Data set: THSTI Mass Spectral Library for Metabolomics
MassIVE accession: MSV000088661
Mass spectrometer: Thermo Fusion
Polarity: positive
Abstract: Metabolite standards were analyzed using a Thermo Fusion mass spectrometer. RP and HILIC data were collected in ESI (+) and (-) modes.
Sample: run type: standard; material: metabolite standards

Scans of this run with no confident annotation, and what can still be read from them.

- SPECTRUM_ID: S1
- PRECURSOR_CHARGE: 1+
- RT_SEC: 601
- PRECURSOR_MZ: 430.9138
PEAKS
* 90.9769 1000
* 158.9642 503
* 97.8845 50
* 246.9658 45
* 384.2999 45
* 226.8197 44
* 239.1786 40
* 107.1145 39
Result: Likely inorganic or metal-containing ion.

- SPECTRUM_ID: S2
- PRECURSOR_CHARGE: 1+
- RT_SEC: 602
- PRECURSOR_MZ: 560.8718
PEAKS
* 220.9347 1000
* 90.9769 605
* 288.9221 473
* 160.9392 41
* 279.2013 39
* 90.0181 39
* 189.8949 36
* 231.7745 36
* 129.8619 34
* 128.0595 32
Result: Likely inorganic or metal-containing ion.

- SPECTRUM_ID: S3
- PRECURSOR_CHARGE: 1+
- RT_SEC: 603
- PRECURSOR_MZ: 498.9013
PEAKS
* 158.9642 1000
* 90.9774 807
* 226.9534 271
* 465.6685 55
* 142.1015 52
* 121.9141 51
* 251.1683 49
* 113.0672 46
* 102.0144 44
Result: Likely salt cluster ion: C7H3O10F6Na6+.

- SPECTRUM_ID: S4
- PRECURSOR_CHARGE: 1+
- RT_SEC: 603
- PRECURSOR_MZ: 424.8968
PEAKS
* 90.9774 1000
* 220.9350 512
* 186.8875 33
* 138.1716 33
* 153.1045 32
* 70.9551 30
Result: Likely inorganic or metal-containing ion. A better scan would help confirm this.

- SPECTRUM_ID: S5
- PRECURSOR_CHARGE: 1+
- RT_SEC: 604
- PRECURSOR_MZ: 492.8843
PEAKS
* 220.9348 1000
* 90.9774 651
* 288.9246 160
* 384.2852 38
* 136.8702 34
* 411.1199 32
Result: Likely inorganic or metal-containing ion.

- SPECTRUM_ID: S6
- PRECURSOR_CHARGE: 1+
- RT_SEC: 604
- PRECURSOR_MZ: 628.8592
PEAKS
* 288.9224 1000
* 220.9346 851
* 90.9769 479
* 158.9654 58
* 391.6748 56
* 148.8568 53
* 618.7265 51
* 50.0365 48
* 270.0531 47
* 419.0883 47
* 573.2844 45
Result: Likely inorganic or metal-containing ion.

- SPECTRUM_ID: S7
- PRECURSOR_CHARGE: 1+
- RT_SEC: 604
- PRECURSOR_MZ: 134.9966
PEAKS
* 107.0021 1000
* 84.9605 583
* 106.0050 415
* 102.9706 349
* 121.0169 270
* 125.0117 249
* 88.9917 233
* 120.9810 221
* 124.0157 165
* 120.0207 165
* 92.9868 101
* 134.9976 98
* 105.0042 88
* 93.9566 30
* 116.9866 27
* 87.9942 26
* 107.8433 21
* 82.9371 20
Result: Likely calcium adduct ion: CaC2H7O4+.

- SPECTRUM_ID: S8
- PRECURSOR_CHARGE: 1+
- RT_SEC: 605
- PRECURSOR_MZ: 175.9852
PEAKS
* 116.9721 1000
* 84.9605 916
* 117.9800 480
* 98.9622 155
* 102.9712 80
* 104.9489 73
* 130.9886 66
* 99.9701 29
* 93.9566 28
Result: Likely inorganic or metal-containing ion.

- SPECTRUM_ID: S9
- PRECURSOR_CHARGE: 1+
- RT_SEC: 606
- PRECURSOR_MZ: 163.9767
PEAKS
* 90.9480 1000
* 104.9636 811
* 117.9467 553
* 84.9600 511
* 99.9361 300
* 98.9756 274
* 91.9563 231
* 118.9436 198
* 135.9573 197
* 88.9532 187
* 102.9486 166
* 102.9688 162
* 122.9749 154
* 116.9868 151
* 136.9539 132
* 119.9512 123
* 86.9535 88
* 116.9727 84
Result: Likely inorganic or metal-containing ion.

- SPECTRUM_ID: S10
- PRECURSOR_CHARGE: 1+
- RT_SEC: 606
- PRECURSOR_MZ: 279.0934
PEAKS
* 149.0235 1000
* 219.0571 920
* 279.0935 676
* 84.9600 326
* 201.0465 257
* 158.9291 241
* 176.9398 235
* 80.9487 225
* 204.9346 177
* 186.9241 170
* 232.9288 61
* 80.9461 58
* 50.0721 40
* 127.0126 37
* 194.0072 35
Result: Ion formula C18H16OP+; adduct and structure open. Much of the strong signal is not assigned to this ion.

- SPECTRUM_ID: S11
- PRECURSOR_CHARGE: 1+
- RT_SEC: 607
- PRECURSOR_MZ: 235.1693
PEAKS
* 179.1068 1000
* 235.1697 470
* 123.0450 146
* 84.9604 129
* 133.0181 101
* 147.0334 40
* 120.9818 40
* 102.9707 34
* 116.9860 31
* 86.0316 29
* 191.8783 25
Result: Likely formula C15H22O2 ([M+H]+, ion C15H23O2+). A better scan would help confirm this.
Peak assignments: m/z 123.0450 C7H7O2+; m/z 179.1068 C11H15O2+ (loss of C4H8); m/z 235.1697 C15H23O2+ precursor

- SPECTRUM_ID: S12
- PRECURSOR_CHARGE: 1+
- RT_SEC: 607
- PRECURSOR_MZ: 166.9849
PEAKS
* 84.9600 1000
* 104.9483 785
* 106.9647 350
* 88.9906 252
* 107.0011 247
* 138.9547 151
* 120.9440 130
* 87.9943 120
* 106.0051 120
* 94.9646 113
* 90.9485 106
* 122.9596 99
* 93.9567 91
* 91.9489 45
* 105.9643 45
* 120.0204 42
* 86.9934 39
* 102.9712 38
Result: Likely inorganic or metal-containing ion.

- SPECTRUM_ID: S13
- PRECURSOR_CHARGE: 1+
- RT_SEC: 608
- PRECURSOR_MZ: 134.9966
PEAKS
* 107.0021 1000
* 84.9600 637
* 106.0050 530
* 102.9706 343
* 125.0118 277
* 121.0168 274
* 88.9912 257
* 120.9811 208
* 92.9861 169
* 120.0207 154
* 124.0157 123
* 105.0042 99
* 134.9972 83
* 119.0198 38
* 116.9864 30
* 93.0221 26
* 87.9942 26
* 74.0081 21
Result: Likely calcium adduct ion: CaC2H7O4+.

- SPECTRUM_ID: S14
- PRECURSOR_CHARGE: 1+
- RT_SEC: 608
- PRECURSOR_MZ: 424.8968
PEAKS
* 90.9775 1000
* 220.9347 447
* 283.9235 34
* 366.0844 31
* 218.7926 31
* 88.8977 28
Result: Likely inorganic or metal-containing ion.

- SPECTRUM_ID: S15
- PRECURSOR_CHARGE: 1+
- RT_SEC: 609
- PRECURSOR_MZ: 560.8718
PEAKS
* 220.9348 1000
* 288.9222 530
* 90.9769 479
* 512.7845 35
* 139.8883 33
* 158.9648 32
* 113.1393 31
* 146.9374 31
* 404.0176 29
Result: Likely inorganic or metal-containing ion.
